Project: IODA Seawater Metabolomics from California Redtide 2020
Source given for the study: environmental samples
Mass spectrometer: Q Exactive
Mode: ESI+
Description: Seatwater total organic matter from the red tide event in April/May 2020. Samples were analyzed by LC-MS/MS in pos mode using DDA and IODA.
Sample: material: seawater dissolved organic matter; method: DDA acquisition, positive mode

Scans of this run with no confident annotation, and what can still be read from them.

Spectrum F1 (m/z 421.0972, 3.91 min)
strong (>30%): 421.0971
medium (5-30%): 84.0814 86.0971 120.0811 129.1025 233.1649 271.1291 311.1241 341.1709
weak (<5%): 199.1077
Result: Fragments with one fitting formula: 129.1025 C6H13N2O+, 120.0811 C8H10N+, 86.0971 C5H12N+, 84.0814 C5H10N+. Formula: undetermined. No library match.

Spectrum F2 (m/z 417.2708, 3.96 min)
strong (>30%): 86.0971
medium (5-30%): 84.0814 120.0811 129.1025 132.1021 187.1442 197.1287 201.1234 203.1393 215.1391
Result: Ion C19H37N4O6+, likely [M+H]+ of C19H36N4O6; structure open. Estimated probability 0.77.
Peak formulas, by exact mass: 84.0814: C5H10N+; 86.0971: C5H12N+; 120.0811: C8H10N+; 129.1025: C6H13N2O+; 132.1021: C6H14NO2+; 187.1442: C9H19N2O2+; 197.1287: C10H17N2O2+; 201.1234: C9H17N2O3+; 203.1393: C9H19N2O3+; 215.1391: C10H19N2O3+

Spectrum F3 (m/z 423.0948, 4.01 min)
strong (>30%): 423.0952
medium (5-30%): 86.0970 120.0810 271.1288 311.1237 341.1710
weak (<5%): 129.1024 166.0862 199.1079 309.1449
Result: Fragments with one fitting formula: 129.1024 C6H13N2O+, 120.0810 C8H10N+, 86.0970 C5H12N+. Formula: undetermined. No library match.

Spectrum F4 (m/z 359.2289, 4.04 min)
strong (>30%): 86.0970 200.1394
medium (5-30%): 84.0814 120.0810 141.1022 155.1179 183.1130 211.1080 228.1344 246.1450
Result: Tentatively Leu-Asn-Ile, CCC(C)C(NC(=O)C(CC(N)=O)NC(=O)C(N)CC(C)C)C(=O)O or a related isomer (C16H30N4O5, [M+H]+). Estimated probability 0.52.
Candidates for C16H30N4O5 [M+H]+, with the chance of each: Leu-Asn-Ile, CCC(C)C(NC(=O)C(CC(N)=O)NC(=O)C(N)CC(C)C)C(=O)O: 17%; Ile-Asn-Ile, CCC(C)C(N)C(=O)NC(CC(N)=O)C(=O)NC(C(=O)O)C(C)CC: 12%; Ile-Asn-Leu, CCC(C)C(N)C(=O)NC(CC(N)=O)C(=O)NC(CC(C)C)C(=O)O: 7%; Leu-Asn-Leu, CC(C)CC(N)C(=O)NC(CC(N)=O)C(=O)NC(CC(C)C)C(=O)O: 6%; none of these: 58%
Peak formulas, by exact mass: 84.0814: C5H10N+; 86.0970: C5H12N+; 120.0810: C8H10N+; 141.1022: C7H13N2O+; 155.1179: C8H15N2O+; 183.1130: C9H15N2O2+; 200.1394: C9H18N3O2+; 211.1080: C10H15N2O3+; 228.1344: C10H18N3O3+; 246.1450: C10H20N3O4+

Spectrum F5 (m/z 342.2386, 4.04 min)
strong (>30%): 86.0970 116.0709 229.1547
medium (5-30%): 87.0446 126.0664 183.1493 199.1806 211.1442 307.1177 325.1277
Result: [M+H]+ of C17H31N3O4; probably diprotin A, CCC(C)C(N)C(=O)N1CCCC1C(=O)NC(C(=O)O)C(C)CC or a near isomer. Class: Carboxylic acids and derivatives. Estimated probability 0.89.
Candidates for C17H31N3O4 [M+H]+, with the chance of each: diprotin A, CCC(C)C(N)C(=O)N1CCCC1C(=O)NC(C(=O)O)C(C)CC: 31%; Leu-Pro-Ile, CCC(C)C(NC(=O)C1CCCN1C(=O)C(N)CC(C)C)C(=O)O: 6%; Ile-Pro-Leu, CCC(C)C(N)C(=O)N1CCCC1C(=O)NC(CC(C)C)C(=O)O: 4%; Leu-Pro-Leu, CC(C)CC(N)C(=O)N1CCCC1C(=O)NC(CC(C)C)C(=O)O: 3%; none of these: 56%
Peak formulas, by exact mass: 86.0970: C5H12N+; 87.0446: C4H7O2+; 116.0709: C5H10NO2+; 126.0664: C5H8N3O+; 183.1493: C10H19N2O+; 199.1806: C11H23N2O+; 211.1442: C11H19N2O2+; 229.1547: C11H21N2O3+

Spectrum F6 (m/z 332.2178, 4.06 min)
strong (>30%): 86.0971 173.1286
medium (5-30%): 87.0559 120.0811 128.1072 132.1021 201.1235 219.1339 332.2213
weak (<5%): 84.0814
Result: Tentatively Ser-Ile-Leu, CCC(C)C(NC(=O)C(N)CO)C(=O)NC(CC(C)C)C(=O)O or a related isomer (C15H29N3O5, [M+H]+). Class: Carboxylic acids and derivatives. Estimated probability 0.51.
Candidates for C15H29N3O5 [M+H]+, with the chance of each: Ser-Ile-Ile, CCC(C)C(NC(=O)C(NC(=O)C(N)CO)C(C)CC)C(=O)O: 16%; Ser-Ile-Leu, CCC(C)C(NC(=O)C(N)CO)C(=O)NC(CC(C)C)C(=O)O: 10%; Ser-Leu-Leu, CC(C)CC(NC(=O)C(CC(C)C)NC(=O)C(N)CO)C(=O)O: 4%; Ser-Leu-Ile, CCC(C)C(NC(=O)C(CC(C)C)NC(=O)C(N)CO)C(=O)O: 4%; none of these: 66%
Peak formulas, by exact mass: 84.0814: C5H10N+; 86.0971: C5H12N+; 87.0559: C3H7N2O+; 120.0811: C8H10N+; 128.1072: C7H14NO+; 132.1021: C6H14NO2+; 173.1286: C8H17N2O2+; 201.1235: C9H17N2O3+; 219.1339: C9H19N2O4+; 332.2213: precursor

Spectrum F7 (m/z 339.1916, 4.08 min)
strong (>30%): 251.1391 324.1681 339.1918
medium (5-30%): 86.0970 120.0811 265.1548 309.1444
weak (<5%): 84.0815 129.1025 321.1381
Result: Best ion formula, uncertain: C17H27N2O5+. Estimated probability 0.79.
Peak formulas, by exact mass: 84.0815: C5H10N+; 86.0970: C5H12N+; 120.0811: C8H10N+; 129.1025: C6H13N2O+; 251.1391: C13H19N2O3+ loss of C4H8O2; 265.1548: C14H21N2O3+ loss of C3H6O2; 309.1444: C15H21N2O5+ loss of C2H6; 324.1681: C16H24N2O5+•; 339.1918: precursor

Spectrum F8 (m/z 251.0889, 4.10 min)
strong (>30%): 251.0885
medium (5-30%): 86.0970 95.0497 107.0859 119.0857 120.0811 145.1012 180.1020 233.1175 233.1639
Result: Fragments with one fitting formula: 120.0811 C8H10N+, 119.0857 C9H11+, 107.0859 C8H11+, 95.0497 C6H7O+. Formula: undetermined. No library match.

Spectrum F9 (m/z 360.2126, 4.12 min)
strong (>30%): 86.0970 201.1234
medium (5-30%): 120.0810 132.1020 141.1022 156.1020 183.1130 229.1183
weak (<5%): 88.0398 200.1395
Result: Tentatively Leu-Asp-Ile, CCC(C)C(NC(=O)C(CC(=O)O)NC(=O)C(N)CC(C)C)C(=O)O or a related isomer (C16H29N3O6, [M+H]+). Estimated probability 0.51.
Candidates for C16H29N3O6 [M+H]+, with the chance of each: Ile-Asp-Ile, CCC(C)C(N)C(=O)NC(CC(=O)O)C(=O)NC(C(=O)O)C(C)CC: 13%; Leu-Asp-Ile, CCC(C)C(NC(=O)C(CC(=O)O)NC(=O)C(N)CC(C)C)C(=O)O: 8%; Ile-Asp-Leu, CCC(C)C(N)C(=O)NC(CC(=O)O)C(=O)NC(CC(C)C)C(=O)O: 6%; Leu-Asp-Leu, CC(C)CC(N)C(=O)NC(CC(=O)O)C(=O)NC(CC(C)C)C(=O)O: 6%; none of these: 67%
Peak formulas, by exact mass: 86.0970: C5H12N+; 88.0398: C3H6NO2+; 120.0810: C8H10N+; 132.1020: C6H14NO2+; 141.1022: C7H13N2O+; 156.1020: C8H14NO2+; 183.1130: C9H15N2O2+; 200.1395: C9H18N3O2+; 201.1234: C9H17N2O3+; 229.1183: C10H17N2O4+

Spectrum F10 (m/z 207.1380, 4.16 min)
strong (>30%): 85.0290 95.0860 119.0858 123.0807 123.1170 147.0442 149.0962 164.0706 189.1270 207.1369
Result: Composition C13H19O2+; not identified further. Estimated probability 1.00.
Peak formulas, by exact mass: 85.0290: C4H5O2+; 95.0860: C7H11+; 119.0858: C9H11+ loss of C4H8O2; 123.0807: C8H11O+ loss of C5H8O; 123.1170: C9H15+ loss of C4H4O2; 149.0962: C10H13O+ loss of C3H6O; 189.1270: C13H17O+ loss of H2O; 207.1369: precursor

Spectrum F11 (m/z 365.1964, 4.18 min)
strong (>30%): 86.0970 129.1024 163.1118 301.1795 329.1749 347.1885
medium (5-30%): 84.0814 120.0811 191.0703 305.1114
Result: Neutral losses: 2 H2O to 329.1749. Fragments with one fitting formula: 163.1118 C11H15O+, 129.1024 C6H13N2O+, 120.0811 C8H10N+, 86.0970 C5H12N+, 84.0814 C5H10N+. Formula: undetermined. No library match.

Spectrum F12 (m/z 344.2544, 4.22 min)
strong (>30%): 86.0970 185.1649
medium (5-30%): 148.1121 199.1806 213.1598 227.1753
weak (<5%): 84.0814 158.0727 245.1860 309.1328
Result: Tentatively Val-Leu-Ile, CCC(C)C(NC(=O)C(CC(C)C)NC(=O)C(N)C(C)C)C(=O)O or a related isomer (C17H33N3O4, [M+H]+). Class: Polypeptides. Estimated probability 0.51.
Peak formulas, by exact mass: 86.0970: C5H12N+; 148.1121: C10H14N+; 185.1649: C10H21N2O+; 199.1806: C11H23N2O+; 213.1598: C11H21N2O2+; 227.1753: C12H23N2O2+; 245.1860: C12H25N2O3+ loss of C5H9NO

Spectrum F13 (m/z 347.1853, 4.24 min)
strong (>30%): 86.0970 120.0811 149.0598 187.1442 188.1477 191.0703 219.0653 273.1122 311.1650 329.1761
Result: Neutral losses: H2O to 329.1761, 2 H2O to 311.1650. Fragments with one fitting formula: 120.0811 C8H10N+, 86.0970 C5H12N+. Formula: undetermined. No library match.

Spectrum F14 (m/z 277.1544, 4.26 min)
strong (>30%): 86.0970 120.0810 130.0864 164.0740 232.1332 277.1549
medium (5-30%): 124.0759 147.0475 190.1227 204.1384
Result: Ion C15H21N2O3+, likely [M+H]+ of C15H20N2O3; structure open. Estimated probability 0.88.
Peak formulas, by exact mass: 86.0970: C5H12N+; 120.0810: C8H10N+; 124.0759: C7H10NO+; 130.0864: C6H12NO2+; 190.1227: C12H16NO+ loss of C3H5NO2; 204.1384: C13H18NO+ loss of C2H3NO2; 232.1332: C14H18NO2+ loss of CH3NO; 277.1549: precursor

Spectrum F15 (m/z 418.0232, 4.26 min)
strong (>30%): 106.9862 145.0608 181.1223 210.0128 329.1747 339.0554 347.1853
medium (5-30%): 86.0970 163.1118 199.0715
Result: Fragments with one fitting formula: 163.1118 C11H15O+, 145.0608 C5H9N2O3+, 86.0970 C5H12N+. Formula: undetermined. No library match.

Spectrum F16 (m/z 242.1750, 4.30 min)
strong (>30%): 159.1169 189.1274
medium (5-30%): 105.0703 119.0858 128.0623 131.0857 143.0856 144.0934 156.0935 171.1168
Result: Ion C13H24NO3+, likely [M+NH4]+ of C13H20O3; structure open. Estimated probability 0.84.
Candidates for C13H20O3 [M+NH4]+, with the chance of each: 2-[3,5-bis(2-hydroxyethyl)-4-methylphenyl]ethanol, Cc1c(CCO)cc(CCO)cc1CCO: 23%; none of these: 77%
Peak formulas, by exact mass: 105.0703: C8H9+; 119.0858: C9H11+; 143.0856: C11H11+ loss of C2H13NO3; 144.0934: C11H12+•; 156.0935: C12H12+•; 159.1169: C12H15+ loss of CH9NO3; 171.1168: C13H15+ loss of H9NO3; 189.1274: C13H17O+ loss of 2 H2O + NH3

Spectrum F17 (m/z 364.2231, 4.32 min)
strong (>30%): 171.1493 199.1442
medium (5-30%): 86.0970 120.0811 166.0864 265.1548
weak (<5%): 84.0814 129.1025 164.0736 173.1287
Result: [M+H]+ of C19H29N3O4; probably Val-Val-Phe, CC(C)C(N)C(=O)NC(C(=O)NC(Cc1ccccc1)C(=O)O)C(C)C or a near isomer. Class: Polypeptides. Estimated probability 0.74.
Candidates for C19H29N3O4 [M+H]+, with the chance of each: Val-Val-Phe, CC(C)C(N)C(=O)NC(C(=O)NC(Cc1ccccc1)C(=O)O)C(C)C: 74%; none of these: 26%
Peak formulas, by exact mass: 86.0970: C5H12N+; 120.0811: C8H10N+; 166.0864: C9H12NO2+; 171.1493: C9H19N2O+; 199.1442: C10H19N2O2+; 265.1548: C14H21N2O3+ loss of C5H9NO

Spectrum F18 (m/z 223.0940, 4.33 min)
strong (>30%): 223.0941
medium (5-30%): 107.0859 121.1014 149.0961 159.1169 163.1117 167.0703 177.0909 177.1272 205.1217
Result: Ion C10H16NaO4+, likely [M+Na]+ of C10H16O4; structure open. Estimated probability 0.76.
Peak formulas, by exact mass: 107.0859: C8H11+; 149.0961: C10H13O+ loss of H3NaO3; 167.0703: C9H11O3+ loss of CH5NaO; 223.0941: precursor

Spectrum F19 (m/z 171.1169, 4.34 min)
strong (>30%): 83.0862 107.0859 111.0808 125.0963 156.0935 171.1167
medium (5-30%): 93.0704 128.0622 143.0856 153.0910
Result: Best ion formula, uncertain: C13H15+. Estimated probability 0.82.
Peak formulas, by exact mass: 83.0862: C6H11+ loss of C7H4; 93.0704: C7H9+ loss of C6H6; 107.0859: C8H11+ loss of C5H4; 143.0856: C11H11+ loss of C2H4; 156.0935: C12H12+•; 171.1167: precursor

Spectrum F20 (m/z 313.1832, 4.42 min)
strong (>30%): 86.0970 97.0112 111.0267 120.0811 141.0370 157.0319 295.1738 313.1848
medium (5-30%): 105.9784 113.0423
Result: Neutral losses: H2O to 295.1738. Fragments with one fitting formula: 86.0970 C5H12N+. Formula: undetermined. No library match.

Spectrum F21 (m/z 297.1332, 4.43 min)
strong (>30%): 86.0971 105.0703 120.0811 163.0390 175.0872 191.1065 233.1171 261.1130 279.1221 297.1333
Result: Neutral losses: H2O to 279.1221, 2 H2O to 261.1130, CH2O2 + H2O to 233.1171. Fragments with one fitting formula: 120.0811 C8H10N+, 105.0703 C8H9+, 86.0971 C5H12N+. Formula: undetermined. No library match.

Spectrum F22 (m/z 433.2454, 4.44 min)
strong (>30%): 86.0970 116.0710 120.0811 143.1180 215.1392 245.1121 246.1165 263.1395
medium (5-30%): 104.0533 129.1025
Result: Fragments with one fitting formula: 143.1180 C7H15N2O+, 129.1025 C6H13N2O+, 120.0811 C8H10N+, 116.0710 C5H10NO2+, 86.0970 C5H12N+. Formula: undetermined. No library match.

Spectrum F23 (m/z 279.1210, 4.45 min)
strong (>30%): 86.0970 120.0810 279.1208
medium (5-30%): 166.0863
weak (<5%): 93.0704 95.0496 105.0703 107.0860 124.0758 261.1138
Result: Fragments with one fitting formula: 120.0810 C8H10N+, 86.0970 C5H12N+. Formula: undetermined. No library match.

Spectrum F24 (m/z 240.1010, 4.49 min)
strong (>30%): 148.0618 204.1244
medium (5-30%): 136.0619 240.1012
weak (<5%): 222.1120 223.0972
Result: Best ion formula, uncertain: C10H15ClN5+. Estimated probability 0.69.
Peak formulas, by exact mass: 136.0619: C5H6N5+; 148.0618: C6H6N5+ loss of C4H9Cl; 204.1244: C10H14N5+ loss of HCl; 240.1012: precursor

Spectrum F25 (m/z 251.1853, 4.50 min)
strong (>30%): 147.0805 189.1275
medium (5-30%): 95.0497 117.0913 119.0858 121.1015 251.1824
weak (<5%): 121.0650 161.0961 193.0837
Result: Ion C12H27O5+, likely [M+H]+ of C12H26O5; structure open. Some main peaks are unassigned, so the spectrum may be mixed.

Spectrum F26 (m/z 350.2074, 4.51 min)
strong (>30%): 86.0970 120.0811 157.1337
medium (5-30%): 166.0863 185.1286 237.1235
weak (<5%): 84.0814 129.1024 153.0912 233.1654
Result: [M+H]+ of C18H27N3O4; probably Ile-Ala-Phe, CCC(C)C(N)C(=O)NC(C)C(=O)NC(Cc1ccccc1)C(=O)O or a near isomer. Class: Polypeptides. Estimated probability 0.72.
Candidates for C18H27N3O4 [M+H]+, with the chance of each: Ile-Ala-Phe, CCC(C)C(N)C(=O)NC(C)C(=O)NC(Cc1ccccc1)C(=O)O: 72%; Leu-Ala-Phe, CC(C)CC(N)C(=O)NC(C)C(=O)NC(Cc1ccccc1)C(=O)O: 6%; none of these: 22%
Peak formulas, by exact mass: 86.0970: C5H12N+; 120.0811: C8H10N+; 129.1024: C6H13N2O+; 153.0912: C9H13O2+; 157.1337: C8H17N2O+; 166.0863: C9H12NO2+; 185.1286: C9H17N2O2+; 237.1235: C12H17N2O3+

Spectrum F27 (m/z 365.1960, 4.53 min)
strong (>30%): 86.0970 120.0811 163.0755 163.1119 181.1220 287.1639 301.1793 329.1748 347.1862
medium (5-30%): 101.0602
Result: Neutral losses: H2O to 347.1862, 2 H2O to 329.1748. Fragments with one fitting formula: 163.1119 C11H15O+, 120.0811 C8H10N+, 101.0602 C5H9O2+, 86.0970 C5H12N+. Formula: undetermined. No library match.

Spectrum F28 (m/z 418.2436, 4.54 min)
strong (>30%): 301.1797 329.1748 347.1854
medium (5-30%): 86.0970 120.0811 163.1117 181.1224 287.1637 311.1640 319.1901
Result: Best ion formula, uncertain: C20H36NO8+. Estimated probability 0.62.
Peak formulas, by exact mass: 163.1117: C11H15O+; 181.1224: C11H17O2+; 287.1637: C18H23O3+; 301.1797: C19H25O3+; 319.1901: C19H27O4+ loss of CH9NO4; 329.1748: C20H25O4+ loss of H11NO4; 347.1854: C20H27O5+ loss of H9NO3

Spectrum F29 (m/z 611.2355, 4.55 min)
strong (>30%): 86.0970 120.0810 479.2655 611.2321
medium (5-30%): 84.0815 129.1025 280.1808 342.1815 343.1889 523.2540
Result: Fragments with one fitting formula: 129.1025 C6H13N2O+, 120.0810 C8H10N+, 86.0970 C5H12N+. Formula: undetermined. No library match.

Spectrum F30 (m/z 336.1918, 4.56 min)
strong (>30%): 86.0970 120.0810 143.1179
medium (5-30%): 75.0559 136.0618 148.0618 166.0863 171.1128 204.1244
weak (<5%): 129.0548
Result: Tentatively Gly-Leu-Phe, CC(C)CC(NC(=O)CN)C(=O)NC(Cc1ccccc1)C(=O)O or a related isomer (C17H25N3O4, [M+H]+). Estimated probability 0.52.
Candidates for C17H25N3O4 [M+H]+, with the chance of each: Gly-Ile-Phe, CCC(C)C(NC(=O)CN)C(=O)NC(Cc1ccccc1)C(=O)O: 22%; Gly-Leu-Phe, CC(C)CC(NC(=O)CN)C(=O)NC(Cc1ccccc1)C(=O)O: 19%; none of these: 59%
Peak formulas, by exact mass: 75.0559: C2H7N2O+; 86.0970: C5H12N+; 120.0810: C8H10N+; 143.1179: C7H15N2O+; 166.0863: C9H12NO2+; 171.1128: C8H15N2O2+

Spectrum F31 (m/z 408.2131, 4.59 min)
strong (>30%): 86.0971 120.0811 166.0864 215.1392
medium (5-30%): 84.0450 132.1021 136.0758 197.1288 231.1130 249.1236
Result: Tentatively Glu-Leu-Phe, CC(C)CC(NC(=O)C(N)CCC(=O)O)C(=O)NC(Cc1ccccc1)C(=O)O or a related isomer (C20H29N3O6, [M+H]+). Class: Polypeptides. Estimated probability 0.59.
Candidates for C20H29N3O6 [M+H]+, with the chance of each: Glu-Leu-Phe, CC(C)CC(NC(=O)C(N)CCC(=O)O)C(=O)NC(Cc1ccccc1)C(=O)O: 59%; Glu-Ile-Phe, CCC(C)C(NC(=O)C(N)CCC(=O)O)C(=O)NC(Cc1ccccc1)C(=O)O: 9%; none of these: 32%
Peak formulas, by exact mass: 84.0450: C4H6NO+; 86.0971: C5H12N+; 120.0811: C8H10N+; 132.1021: C6H14NO2+; 136.0758: C8H10NO+; 166.0864: C9H12NO2+; 197.1288: C10H17N2O2+; 215.1392: C10H19N2O3+; 231.1130: C13H15N2O2+; 249.1236: C13H17N2O3+

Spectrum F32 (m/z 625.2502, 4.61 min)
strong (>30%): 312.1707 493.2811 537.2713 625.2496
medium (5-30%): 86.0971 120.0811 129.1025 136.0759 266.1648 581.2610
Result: Neutral losses: CO2 to 581.2610. Fragments with one fitting formula: 136.0759 C8H10NO+, 129.1025 C6H13N2O+, 120.0811 C8H10N+, 86.0971 C5H12N+. Formula: undetermined. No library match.

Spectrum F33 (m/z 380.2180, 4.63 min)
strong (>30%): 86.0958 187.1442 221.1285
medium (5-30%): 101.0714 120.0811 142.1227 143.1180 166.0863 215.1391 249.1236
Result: Ion C19H30N3O5+, likely [M+H]+ of C19H29N3O5; structure open. Class: Polypeptides. Estimated probability 0.97.
Candidates for C19H29N3O5 [M+H]+, with the chance of each: Thr-Phe-Ile, CCC(C)C(NC(=O)C(Cc1ccccc1)NC(=O)C(N)C(C)O)C(=O)O: 16%; Thr-Phe-Leu, CC(C)CC(NC(=O)C(Cc1ccccc1)NC(=O)C(N)C(C)O)C(=O)O: 5%; none of these: 79%
Peak formulas, by exact mass: 86.0958: C5H12N+; 101.0714: C4H9N2O+; 120.0811: C8H10N+; 142.1227: C8H16NO+; 143.1180: C7H15N2O+; 166.0863: C9H12NO2+; 187.1442: C9H19N2O2+; 215.1391: C10H19N2O3+; 221.1285: C12H17N2O2+; 249.1236: C13H17N2O3+

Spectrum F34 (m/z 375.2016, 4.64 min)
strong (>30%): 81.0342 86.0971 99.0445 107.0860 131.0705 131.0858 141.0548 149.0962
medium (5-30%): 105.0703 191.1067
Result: Fragments with one fitting formula: 149.0962 C10H13O+, 141.0548 C7H9O3+, 131.0705 C6H11O3+, 107.0860 C8H11+, 105.0703 C8H9+, 99.0445 C5H7O2+, 86.0971 C5H12N+, 81.0342 C5H5O+. Formula: undetermined. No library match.
